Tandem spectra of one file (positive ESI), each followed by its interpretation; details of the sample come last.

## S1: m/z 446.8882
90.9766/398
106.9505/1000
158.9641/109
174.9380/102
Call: Likely inorganic or metal-containing ion. Elutes at 715 s.

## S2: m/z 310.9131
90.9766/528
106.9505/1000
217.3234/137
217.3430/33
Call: Reads as salt cluster ion (C4H4O8Na4K+). Elutes at 715 s.

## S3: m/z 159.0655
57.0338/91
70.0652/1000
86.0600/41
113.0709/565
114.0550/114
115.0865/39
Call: By mass alone: 114.0550 C5H8NO2+, 113.0709 C5H9N2O+, 57.0338 C3H5O+. Elutes at 697 s.

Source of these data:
Organism or sample type: Mus musculus
Study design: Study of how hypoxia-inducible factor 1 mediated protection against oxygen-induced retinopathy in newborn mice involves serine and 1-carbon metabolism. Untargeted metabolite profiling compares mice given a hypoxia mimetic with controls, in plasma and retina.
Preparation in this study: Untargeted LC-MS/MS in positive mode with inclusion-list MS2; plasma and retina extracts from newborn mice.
Method: positive mode LC-MS/MS
Study: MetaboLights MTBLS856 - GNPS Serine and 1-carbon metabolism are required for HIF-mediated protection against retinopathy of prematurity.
